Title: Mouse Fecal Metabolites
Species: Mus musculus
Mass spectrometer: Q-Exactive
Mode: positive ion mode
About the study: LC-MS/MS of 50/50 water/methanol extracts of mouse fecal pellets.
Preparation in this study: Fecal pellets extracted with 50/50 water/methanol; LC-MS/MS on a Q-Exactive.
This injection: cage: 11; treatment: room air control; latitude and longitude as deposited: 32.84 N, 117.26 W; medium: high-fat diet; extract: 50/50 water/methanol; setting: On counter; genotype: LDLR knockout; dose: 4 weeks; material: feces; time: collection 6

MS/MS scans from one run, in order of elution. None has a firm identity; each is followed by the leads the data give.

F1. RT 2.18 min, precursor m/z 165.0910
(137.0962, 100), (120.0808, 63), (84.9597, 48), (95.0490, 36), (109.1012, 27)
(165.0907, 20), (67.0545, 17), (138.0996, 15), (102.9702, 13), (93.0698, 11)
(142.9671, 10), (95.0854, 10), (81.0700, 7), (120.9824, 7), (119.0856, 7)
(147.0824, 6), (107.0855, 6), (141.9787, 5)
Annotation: Precursor loses CO to 137.0962. Small ions: 120.0808 C8H10N+, 119.0856 C9H11+, 109.1012 C8H13+, 107.0855 C8H11+, 95.0854 C7H11+, 93.0698 C7H9+, 81.0700 C6H9+, 67.0545 C5H7+.

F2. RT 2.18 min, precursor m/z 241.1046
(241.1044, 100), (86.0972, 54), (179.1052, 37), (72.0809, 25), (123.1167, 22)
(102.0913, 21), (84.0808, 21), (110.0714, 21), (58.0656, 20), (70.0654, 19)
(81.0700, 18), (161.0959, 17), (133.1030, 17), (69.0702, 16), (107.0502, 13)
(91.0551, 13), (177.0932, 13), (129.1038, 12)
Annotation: Small ions: 91.0551 C7H7+, 84.0808 C5H10N+, 81.0700 C6H9+, 72.0809 C4H10N+, 70.0654 C4H8N+, 69.0702 C5H9+, 58.0656 C3H8N+.

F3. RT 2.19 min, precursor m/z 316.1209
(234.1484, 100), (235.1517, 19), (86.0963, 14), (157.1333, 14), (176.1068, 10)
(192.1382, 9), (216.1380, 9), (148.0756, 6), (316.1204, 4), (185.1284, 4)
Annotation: Ion formula probably C14H22NO5S+.
Annotated peaks: 316.1204 C14H22NO5S+ precursor; 234.1484 C14H20NO2+ loss of H2O3S; 216.1380 C14H18NO+ loss of H4O4S; 192.1382 C12H18NO+; 176.1068 C11H14NO+; 148.0756 C9H10NO+; 86.0963 C5H12N+

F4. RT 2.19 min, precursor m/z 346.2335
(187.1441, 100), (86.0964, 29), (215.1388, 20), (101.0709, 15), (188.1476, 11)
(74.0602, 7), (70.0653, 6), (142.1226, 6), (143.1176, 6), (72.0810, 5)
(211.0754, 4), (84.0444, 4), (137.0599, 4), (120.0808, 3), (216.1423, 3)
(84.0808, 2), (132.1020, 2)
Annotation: Tentatively Thr-Leu-Ile, CCC(C)C(NC(=O)C(CC(C)C)NC(=O)C(N)C(C)O)C(=O)O or a related isomer (C16H31N3O5, [M+H]+).
Structure candidates for C16H31N3O5 [M+H]+, most likely first: Thr-Ile-Ile, CCC(C)C(NC(=O)C(NC(=O)C(N)C(C)O)C(C)CC)C(=O)O 0.13; Thr-Ile-Leu, CCC(C)C(NC(=O)C(N)C(C)O)C(=O)NC(CC(C)C)C(=O)O 0.07; Thr-Leu-Ile, CCC(C)C(NC(=O)C(CC(C)C)NC(=O)C(N)C(C)O)C(=O)O 0.05; not listed 0.75
Annotated peaks: 215.1388 C10H19N2O3+; 187.1441 C9H19N2O2+; 143.1176 C7H15N2O+; 142.1226 C8H16NO+; 101.0709 C4H9N2O+; 86.0964 C5H12N+; 74.0602 C3H8NO+; 72.0810 C4H10N+; 70.0653 C4H8N+

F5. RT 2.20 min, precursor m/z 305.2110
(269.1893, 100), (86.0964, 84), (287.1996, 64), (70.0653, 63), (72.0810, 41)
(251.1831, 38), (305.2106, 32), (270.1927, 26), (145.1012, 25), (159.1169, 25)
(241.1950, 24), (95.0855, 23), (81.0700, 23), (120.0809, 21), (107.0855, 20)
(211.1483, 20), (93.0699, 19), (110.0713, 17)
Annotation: Precursor loses H2O to 287.1996, 2 H2O to 269.1893, CH2O2 + H2O to 241.1950. Small ions: 159.1169 C12H15+, 145.1012 C11H13+, 107.0855 C8H11+, 95.0855 C7H11+, 93.0699 C7H9+, 86.0964 C5H12N+, 81.0700 C6H9+, 72.0810 C4H10N+, 70.0653 C4H8N+.

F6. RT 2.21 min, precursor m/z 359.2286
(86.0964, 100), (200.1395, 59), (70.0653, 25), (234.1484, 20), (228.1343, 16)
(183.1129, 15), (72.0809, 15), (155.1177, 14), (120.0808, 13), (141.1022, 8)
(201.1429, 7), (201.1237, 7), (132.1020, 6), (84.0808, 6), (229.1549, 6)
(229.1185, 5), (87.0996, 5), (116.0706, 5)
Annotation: Tentatively Asn-Leu-Ile, CCC(C)C(NC(=O)C(CC(C)C)NC(=O)C(N)CC(N)=O)C(=O)O or a related isomer (C16H30N4O5, [M+H]+).
Annotated peaks: 234.1484 C14H20NO2+; 229.1549 C11H21N2O3+; 229.1185 C10H17N2O4+; 228.1343 C10H18N3O3+; 201.1237 C9H17N2O3+; 200.1395 C9H18N3O2+; 183.1129 C9H15N2O2+; 155.1177 C8H15N2O+; 141.1022 C7H13N2O+; 132.1020 C6H14NO2+; 120.0808 C8H10N+; 116.0706 C5H10NO2+; 86.0964 C5H12N+; 84.0808 C5H10N+; 72.0809 C4H10N+; 70.0653 C4H8N+

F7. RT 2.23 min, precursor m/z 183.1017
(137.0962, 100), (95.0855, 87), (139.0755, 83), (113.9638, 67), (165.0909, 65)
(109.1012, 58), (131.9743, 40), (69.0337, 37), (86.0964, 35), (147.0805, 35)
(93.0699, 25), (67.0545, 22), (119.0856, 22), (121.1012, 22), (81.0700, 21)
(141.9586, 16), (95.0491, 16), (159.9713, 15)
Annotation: Precursor loses H2O to 165.0909, 2 H2O to 147.0805, CH2O2 to 137.0962, C2H2O3 to 109.1012. Small ions: 121.1012 C9H13+, 119.0856 C9H11+, 109.1012 C8H13+, 95.0855 C7H11+, 93.0699 C7H9+, 81.0700 C6H9+, 67.0545 C5H7+.

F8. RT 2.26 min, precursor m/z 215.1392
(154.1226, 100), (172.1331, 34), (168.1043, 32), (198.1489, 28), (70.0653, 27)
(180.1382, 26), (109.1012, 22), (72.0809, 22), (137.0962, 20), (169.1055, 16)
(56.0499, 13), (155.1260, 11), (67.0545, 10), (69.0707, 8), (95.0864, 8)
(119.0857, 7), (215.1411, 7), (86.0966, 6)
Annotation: C10H19N2O3+; most likely C10H18N2O3 as [M+H]+. No structure assigned.
Structure candidates for C10H18N2O3 [M+H]+, most likely first: Dethiobiotin, CC1NC(=O)NC1CCCCCC(=O)O 0.11; 3-(1-carbamoylazepan-2-yl)propanoic acid, NC(=O)N1CCCCCC1CCC(=O)O 0.05; not listed 0.84
Annotated peaks: 215.1411 C10H19N2O3+ precursor; 172.1331 C9H18NO2+ loss of HNCO; 154.1226 C9H16NO+ loss of CH3NO2; 137.0962 C9H13O+ loss of CH6N2O2; 119.0857 C9H11+ loss of CH8N2O3; 109.1012 C8H13+; 95.0864 C7H11+; 86.0966 C5H12N+; 72.0809 C4H10N+; 70.0653 C4H8N+; 69.0707 C5H9+; 67.0545 C5H7+; 56.0499 C3H6N+

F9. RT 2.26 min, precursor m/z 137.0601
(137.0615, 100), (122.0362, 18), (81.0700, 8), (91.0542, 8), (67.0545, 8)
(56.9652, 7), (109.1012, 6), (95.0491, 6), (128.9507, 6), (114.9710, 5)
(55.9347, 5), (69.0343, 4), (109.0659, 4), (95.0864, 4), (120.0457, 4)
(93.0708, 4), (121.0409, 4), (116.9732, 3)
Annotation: Candidate ion formulas, none certain: C8H9O2+, score 0.92. Under C8H9O2+: peaks explained: 109.0659 C7H9O+, 95.0491 C6H7O+, 93.0708 C7H9+, 91.0542 C7H7+, 81.0700 C6H9+, 69.0343 C4H5O+, 67.0545 C5H7+. Precursor loses CO to 109.0659, C2H2O to 95.0491, CO2 to 93.0708, CH2O2 to 91.0542.

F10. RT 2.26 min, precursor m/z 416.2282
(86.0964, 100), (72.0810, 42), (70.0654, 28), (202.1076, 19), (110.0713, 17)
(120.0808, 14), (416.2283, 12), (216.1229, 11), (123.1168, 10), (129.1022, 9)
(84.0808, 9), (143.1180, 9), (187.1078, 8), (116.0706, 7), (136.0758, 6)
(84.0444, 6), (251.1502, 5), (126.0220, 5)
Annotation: C21H30N5O4+; most likely C21H29N5O4 as [M+H]+. No structure assigned. A better scan would help confirm this.
Annotated peaks: 416.2283 C21H30N5O4+ precursor; 251.1502 C12H19N4O2+; 187.1078 C8H15N2O3+; 143.1180 C7H15N2O+; 136.0758 C8H10NO+; 129.1022 C6H13N2O+; 123.1168 C9H15+; 120.0808 C8H10N+; 116.0706 C5H10NO2+; 110.0713 C5H8N3+; 86.0964 C5H12N+; 84.0808 C5H10N+; 84.0444 C4H6NO+; 72.0810 C4H10N+; 70.0654 C4H8N+

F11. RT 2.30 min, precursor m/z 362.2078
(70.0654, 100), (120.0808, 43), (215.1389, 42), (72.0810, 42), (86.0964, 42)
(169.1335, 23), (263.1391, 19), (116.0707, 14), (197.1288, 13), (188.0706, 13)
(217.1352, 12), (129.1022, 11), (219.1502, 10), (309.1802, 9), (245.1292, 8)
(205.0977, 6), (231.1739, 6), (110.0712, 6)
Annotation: C19H28N3O4+; most likely C19H27N3O4 as [M+H]+. No structure assigned.
Structure candidates for C19H27N3O4 [M+H]+, most likely first: Pro-Phe-Val, CC(C)C(NC(=O)C(Cc1ccccc1)NC(=O)C1CCCN1)C(=O)O 0.09; Phe-Pro-Val, CC(C)C(NC(=O)C1CCCN1C(=O)C(N)Cc1ccccc1)C(=O)O 0.03; not listed 0.88
Annotated peaks: 309.1802 C16H25N2O4+ loss of C3H3N; 263.1391 C14H19N2O3+ loss of C5H9NO; 245.1292 C14H17N2O2+; 231.1739 C16H23O+; 219.1502 C13H19N2O+; 215.1389 C10H19N2O3+; 205.0977 C11H13N2O2+; 197.1288 C10H17N2O2+; 188.0706 C11H10NO2+; 169.1335 C9H17N2O+; 129.1022 C6H13N2O+; 120.0808 C8H10N+; 116.0707 C5H10NO2+; 110.0712 C5H8N3+; 86.0964 C5H12N+; 72.0810 C4H10N+; 70.0654 C4H8N+

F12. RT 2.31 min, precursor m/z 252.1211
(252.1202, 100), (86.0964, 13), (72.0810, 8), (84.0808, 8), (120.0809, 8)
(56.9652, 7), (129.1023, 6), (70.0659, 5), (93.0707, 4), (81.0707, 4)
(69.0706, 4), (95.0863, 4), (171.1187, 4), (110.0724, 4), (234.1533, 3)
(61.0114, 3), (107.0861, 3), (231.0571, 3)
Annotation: C11H19NNaO4+; most likely C11H19NO4 as [M+Na]+. No structure assigned. Likely class: Carboxylic acids and derivatives. Another ion of the same compound would help confirm this.
Annotated peaks: 252.1202 C11H19NNaO4+ precursor; 120.0809 C8H10N+; 107.0861 C8H11+; 95.0863 C7H11+; 93.0707 C7H9+; 86.0964 C5H12N+; 84.0808 C5H10N+; 81.0707 C6H9+; 72.0810 C4H10N+; 70.0659 C4H8N+; 69.0706 C5H9+

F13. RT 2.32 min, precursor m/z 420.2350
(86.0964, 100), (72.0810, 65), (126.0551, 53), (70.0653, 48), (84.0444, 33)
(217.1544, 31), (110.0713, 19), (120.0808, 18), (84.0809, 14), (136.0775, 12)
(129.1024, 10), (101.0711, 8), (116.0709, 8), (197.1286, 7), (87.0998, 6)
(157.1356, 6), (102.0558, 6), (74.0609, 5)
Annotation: Precursor loses C8H13NO5 to 217.1544. Small ions: 120.0808 C8H10N+, 116.0709 C5H10NO2+, 102.0558 C4H8NO2+, 101.0711 C4H9N2O+, 86.0964 C5H12N+, 84.0809 C5H10N+, 84.0444 C4H6NO+, 74.0609 C3H8NO+, 72.0810 C4H10N+, 70.0653 C4H8N+.

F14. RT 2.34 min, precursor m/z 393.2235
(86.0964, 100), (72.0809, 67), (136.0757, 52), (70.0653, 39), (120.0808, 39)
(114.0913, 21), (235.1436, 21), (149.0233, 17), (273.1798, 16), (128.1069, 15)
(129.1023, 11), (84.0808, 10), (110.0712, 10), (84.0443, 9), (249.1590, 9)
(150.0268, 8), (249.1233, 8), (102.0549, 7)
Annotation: Small ions: 120.0808 C8H10N+, 102.0549 C4H8NO2+, 86.0964 C5H12N+, 84.0808 C5H10N+, 84.0443 C4H6NO+, 72.0809 C4H10N+, 70.0653 C4H8N+.

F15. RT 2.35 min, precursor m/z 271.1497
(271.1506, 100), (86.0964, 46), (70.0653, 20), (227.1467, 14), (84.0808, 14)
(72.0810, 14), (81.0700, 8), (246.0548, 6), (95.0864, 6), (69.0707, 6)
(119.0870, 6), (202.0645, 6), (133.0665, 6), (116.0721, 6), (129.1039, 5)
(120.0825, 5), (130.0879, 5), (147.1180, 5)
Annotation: Small ions: 147.1180 C11H15+, 95.0864 C7H11+, 81.0700 C6H9+, 72.0810 C4H10N+, 70.0653 C4H8N+, 69.0707 C5H9+.

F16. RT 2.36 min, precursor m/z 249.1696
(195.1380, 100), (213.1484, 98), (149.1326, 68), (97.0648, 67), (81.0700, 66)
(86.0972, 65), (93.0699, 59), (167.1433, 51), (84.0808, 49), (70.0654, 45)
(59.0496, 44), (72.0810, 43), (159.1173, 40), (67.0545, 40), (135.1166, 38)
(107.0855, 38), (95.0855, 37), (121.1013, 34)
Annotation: Precursor loses 2 H2O to 213.1484, 3 H2O to 195.1380. Small ions: 86.0972 C5H12N+, 84.0808 C5H10N+, 72.0810 C4H10N+, 70.0654 C4H8N+, 59.0496 C3H7O+.

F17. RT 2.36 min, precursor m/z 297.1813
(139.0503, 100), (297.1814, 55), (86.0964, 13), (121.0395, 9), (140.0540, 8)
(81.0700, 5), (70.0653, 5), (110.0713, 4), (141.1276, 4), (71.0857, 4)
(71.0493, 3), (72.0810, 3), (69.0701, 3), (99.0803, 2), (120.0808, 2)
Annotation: Ion formula probably C15H25N2O4+. Another ion of the same compound would help confirm this.
Annotated peaks: 297.1814 C15H25N2O4+ precursor; 141.1276 C9H17O+; 139.0503 C6H7N2O2+; 121.0395 C6H5N2O+; 86.0964 C5H12N+; 81.0700 C6H9+; 71.0857 C5H11+; 70.0653 C4H8N+

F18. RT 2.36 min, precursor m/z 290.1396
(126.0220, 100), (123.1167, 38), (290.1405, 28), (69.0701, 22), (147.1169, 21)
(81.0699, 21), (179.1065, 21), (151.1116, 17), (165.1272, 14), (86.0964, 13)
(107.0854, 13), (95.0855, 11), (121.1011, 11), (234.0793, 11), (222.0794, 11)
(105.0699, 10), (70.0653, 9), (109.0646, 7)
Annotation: C13H24NO4S+; most likely C13H23NO4S as [M+H]+. No structure assigned.
Structure candidates for C13H23NO4S [M+H]+, most likely first: CC(C)=CCCC(C)=CCC(=O)NCCS(=O)(=O)O (in silico) 0.17; not listed 0.83
Annotated peaks: 290.1405 C13H24NO4S+ precursor; 234.0793 C9H16NO4S+ loss of C4H8; 222.0794 C8H16NO4S+ loss of C5H8; 179.1065 C11H15O2+; 165.1272 C11H17O+; 151.1116 C10H15O+; 147.1169 C11H15+; 126.0220 C2H8NO3S+; 123.1167 C9H15+; 121.1011 C9H13+; 109.0646 C7H9O+; 107.0854 C8H11+; 105.0699 C8H9+; 95.0855 C7H11+; 86.0964 C5H12N+; 81.0699 C6H9+; 70.0653 C4H8N+; 69.0701 C5H9+

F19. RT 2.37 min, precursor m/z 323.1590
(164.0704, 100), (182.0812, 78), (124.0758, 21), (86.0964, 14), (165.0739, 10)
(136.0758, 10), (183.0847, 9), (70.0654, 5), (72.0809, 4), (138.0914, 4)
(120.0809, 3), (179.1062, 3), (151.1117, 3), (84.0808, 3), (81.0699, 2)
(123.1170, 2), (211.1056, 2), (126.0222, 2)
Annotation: Ion formula probably C16H23N2O5+.
Annotated peaks: 182.0812 C9H12NO3+; 164.0704 C9H10NO2+; 136.0758 C8H10NO+; 124.0758 C7H10NO+; 86.0964 C5H12N+; 72.0809 C4H10N+; 70.0654 C4H8N+

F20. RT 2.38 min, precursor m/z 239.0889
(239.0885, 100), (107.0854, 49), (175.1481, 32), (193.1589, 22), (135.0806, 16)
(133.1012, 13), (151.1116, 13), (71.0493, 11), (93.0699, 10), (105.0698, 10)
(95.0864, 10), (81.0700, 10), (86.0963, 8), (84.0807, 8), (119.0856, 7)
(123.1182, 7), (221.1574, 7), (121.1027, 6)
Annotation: Small ions: 107.0854 C8H11+, 95.0864 C7H11+, 93.0699 C7H9+, 86.0963 C5H12N+, 84.0807 C5H10N+, 81.0700 C6H9+.

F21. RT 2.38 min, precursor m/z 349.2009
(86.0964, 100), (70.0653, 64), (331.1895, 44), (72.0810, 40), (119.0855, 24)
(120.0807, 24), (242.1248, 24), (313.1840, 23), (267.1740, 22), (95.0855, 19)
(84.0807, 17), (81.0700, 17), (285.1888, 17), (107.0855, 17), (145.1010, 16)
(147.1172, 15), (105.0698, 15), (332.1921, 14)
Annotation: Candidate ion formulas, none certain: C21H25N4O+, score 0.30. Precursor loses H2O to 331.1895. Small ions: 147.1172 C11H15+, 145.1010 C11H13+, 120.0807 C8H10N+, 119.0855 C9H11+, 107.0855 C8H11+, 105.0698 C8H9+, 95.0855 C7H11+, 86.0964 C5H12N+, 84.0807 C5H10N+, 81.0700 C6H9+, 72.0810 C4H10N+, 70.0653 C4H8N+.

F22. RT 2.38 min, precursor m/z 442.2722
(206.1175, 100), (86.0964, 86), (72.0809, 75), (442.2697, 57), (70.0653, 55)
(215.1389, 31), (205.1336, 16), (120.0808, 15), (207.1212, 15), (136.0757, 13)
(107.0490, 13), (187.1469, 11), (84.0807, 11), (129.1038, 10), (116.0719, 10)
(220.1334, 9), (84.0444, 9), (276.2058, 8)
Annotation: C25H36N3O4+; most likely C25H35N3O4 as [M+H]+. No structure assigned.
Structure candidates for C25H35N3O4 [M+H]+, most likely first: NCCCCN(CCCNC(=O)CCc1ccc(O)cc1)C(=O)CCc1ccc(O)cc1 (in silico) 0.09; O=C(CCc1ccc(O)cc1)NCCCCNCCCNC(=O)CCc1ccc(O)cc1 (in silico) 0.05; not listed 0.86
Annotated peaks: 442.2697 C25H36N3O4+ precursor; 276.2058 C16H26N3O+; 220.1334 C13H18NO2+; 215.1389 C10H19N2O3+; 206.1175 C12H16NO2+; 205.1336 C12H17N2O+; 187.1469 C14H19+; 136.0757 C8H10NO+; 120.0808 C8H10N+; 107.0490 C7H7O+; 86.0964 C5H12N+; 84.0807 C5H10N+; 84.0444 C4H6NO+; 72.0809 C4H10N+; 70.0653 C4H8N+

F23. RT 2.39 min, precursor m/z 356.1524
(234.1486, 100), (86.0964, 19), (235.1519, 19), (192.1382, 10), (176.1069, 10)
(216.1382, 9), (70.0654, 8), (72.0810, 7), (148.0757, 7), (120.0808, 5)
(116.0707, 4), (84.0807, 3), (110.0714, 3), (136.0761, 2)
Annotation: Candidate ion formulas, none certain: C17H26NO5S+, score 0.47. Small ions: 86.0964 C5H12N+, 72.0810 C4H10N+, 70.0654 C4H8N+.

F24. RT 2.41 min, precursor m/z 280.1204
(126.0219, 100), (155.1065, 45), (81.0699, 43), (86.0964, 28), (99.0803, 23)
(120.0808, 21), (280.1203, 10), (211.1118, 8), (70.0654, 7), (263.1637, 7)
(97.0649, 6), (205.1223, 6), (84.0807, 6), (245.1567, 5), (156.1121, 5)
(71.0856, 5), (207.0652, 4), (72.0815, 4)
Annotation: C11H22NO5S+; most likely C11H21NO5S as [M+H]+. No structure assigned.
Annotated peaks: 280.1203 C11H22NO5S+ precursor; 155.1065 C9H15O2+; 126.0219 C2H8NO3S+; 120.0808 C8H10N+; 99.0803 C6H11O+; 97.0649 C6H9O+; 86.0964 C5H12N+; 84.0807 C5H10N+; 81.0699 C6H9+; 71.0856 C5H11+; 70.0654 C4H8N+

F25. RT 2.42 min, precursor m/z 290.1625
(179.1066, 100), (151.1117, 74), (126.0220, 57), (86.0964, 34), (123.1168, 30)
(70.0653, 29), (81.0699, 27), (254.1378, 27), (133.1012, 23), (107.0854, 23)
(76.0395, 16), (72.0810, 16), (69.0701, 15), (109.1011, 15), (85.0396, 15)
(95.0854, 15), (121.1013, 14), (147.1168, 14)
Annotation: Small ions: 147.1168 C11H15+, 133.1012 C10H13+, 123.1168 C9H15+, 121.1013 C9H13+, 109.1011 C8H13+, 107.0854 C8H11+, 95.0854 C7H11+, 86.0964 C5H12N+, 85.0396 C3H5N2O+, 81.0699 C6H9+, 76.0395 C2H6NO2+, 72.0810 C4H10N+, 70.0653 C4H8N+, 69.0701 C5H9+.
